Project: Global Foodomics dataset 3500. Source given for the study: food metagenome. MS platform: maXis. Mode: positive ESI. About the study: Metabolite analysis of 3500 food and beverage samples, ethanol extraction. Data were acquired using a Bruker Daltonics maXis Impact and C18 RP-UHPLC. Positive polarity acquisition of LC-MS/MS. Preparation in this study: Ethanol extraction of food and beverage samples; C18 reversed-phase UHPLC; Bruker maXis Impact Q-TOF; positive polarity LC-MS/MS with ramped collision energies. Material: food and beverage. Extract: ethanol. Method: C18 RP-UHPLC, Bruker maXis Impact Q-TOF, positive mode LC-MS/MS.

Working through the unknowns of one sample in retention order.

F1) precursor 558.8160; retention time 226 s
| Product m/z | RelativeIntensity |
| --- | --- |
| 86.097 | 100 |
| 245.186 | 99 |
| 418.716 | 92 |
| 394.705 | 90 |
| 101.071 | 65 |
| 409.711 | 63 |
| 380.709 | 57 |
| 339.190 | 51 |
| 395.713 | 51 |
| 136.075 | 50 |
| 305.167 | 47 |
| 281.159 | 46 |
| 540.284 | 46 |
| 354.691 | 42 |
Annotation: Small ions: 101.071 C4H9N2O+, 86.097 C5H12N+. Possible markers: 86.097 (leucine or isoleucine immonium). No formula scored well. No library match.

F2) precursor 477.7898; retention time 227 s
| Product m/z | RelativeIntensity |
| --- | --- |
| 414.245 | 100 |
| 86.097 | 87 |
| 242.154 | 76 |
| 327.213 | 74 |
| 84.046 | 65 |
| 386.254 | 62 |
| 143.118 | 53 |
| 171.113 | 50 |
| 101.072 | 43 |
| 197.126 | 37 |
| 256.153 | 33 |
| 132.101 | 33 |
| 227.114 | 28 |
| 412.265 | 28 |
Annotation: Small ions: 101.072 C4H9N2O+, 86.097 C5H12N+. Possible markers: 86.097 (leucine or isoleucine immonium). No formula scored well. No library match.

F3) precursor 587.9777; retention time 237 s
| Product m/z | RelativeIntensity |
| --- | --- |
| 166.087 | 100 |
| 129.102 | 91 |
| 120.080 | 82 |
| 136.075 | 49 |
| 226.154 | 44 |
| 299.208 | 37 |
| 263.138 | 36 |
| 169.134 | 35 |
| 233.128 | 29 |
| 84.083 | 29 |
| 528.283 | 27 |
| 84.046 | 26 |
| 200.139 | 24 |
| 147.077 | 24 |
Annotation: Small ions: 169.134 C9H17N2O+, 120.080 C8H10N+. Possible markers: 120.080 (phenylalanine immonium). No formula scored well. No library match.

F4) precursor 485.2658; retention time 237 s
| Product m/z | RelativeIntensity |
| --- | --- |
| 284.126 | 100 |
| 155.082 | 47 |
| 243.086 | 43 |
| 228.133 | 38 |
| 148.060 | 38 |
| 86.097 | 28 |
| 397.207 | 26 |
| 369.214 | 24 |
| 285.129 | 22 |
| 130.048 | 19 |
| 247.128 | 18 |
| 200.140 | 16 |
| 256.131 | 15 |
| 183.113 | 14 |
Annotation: Small ions: 155.082 C7H11N2O2+, 86.097 C5H12N+. Possible markers: 86.097 (leucine or isoleucine immonium). No formula scored well. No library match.

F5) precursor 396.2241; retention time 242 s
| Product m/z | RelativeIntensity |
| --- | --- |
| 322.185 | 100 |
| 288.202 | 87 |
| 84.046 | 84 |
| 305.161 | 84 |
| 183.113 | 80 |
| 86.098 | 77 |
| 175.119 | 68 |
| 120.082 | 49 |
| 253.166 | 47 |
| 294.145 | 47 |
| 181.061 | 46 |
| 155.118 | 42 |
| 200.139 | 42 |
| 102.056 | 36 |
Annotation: Losses from the precursor: C3H9NO2 to 305.161. Small ions: 120.082 C8H10N+, 102.056 C4H8NO2+. Possible markers: 120.082 (phenylalanine immonium). No formula scored well. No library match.

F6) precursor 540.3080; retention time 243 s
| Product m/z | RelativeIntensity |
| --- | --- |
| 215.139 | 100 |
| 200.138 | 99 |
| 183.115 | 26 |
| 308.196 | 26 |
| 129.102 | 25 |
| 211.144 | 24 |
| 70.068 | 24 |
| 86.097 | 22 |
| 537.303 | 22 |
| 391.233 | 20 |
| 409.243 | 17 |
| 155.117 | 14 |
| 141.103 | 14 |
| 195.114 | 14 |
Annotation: Small ions: 141.103 C7H13N2O+, 86.097 C5H12N+. Possible markers: 86.097 (leucine or isoleucine immonium). No formula scored well. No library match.

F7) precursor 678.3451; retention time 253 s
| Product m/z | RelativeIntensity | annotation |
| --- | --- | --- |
| 120.081 | 100 | C8H10N+ |
| 227.102 | 56 | C10H15N2O4+ |
| 297.160 | 51 | C18H21N2O2+ |
| 345.181 | 50 | C19H25N2O4+ |
| 217.133 | 49 | C13H17N2O+ |
| 327.172 | 40 | C19H23N2O3+ |
| 264.123 | 39 |  |
| 247.143 | 36 |  |
| 219.150 | 36 | C13H19N2O+ |
| 396.195 | 35 |  |
| 326.171 | 35 |  |
| 169.096 | 31 | C6H11N5O+• |
| 129.103 | 29 | C6H13N2O+ |
| 199.108 | 29 | C9H15N2O3+ |
Annotation: Ion formula probably C31H48N7O10+. The call may need more than this one scan.
Candidates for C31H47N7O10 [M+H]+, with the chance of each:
- CC(NC(=O)C1CCCN1C(=O)C(CO)NC(=O)C(NC(=O)CN)C(C)C)C(=O)NC(C(=O)NC(Cc1ccccc1)C(=O)O)C(C)O (in silico) (0.10)
- something else (0.90)

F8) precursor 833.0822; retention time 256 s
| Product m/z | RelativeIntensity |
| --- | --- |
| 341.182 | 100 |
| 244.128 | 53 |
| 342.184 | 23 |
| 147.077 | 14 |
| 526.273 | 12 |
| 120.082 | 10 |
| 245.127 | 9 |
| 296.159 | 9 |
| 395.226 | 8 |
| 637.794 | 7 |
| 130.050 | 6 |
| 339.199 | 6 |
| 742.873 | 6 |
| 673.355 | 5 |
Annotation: Small ions: 147.077 C5H11N2O3+, 130.050 C5H8NO3+. No formula scored well. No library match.
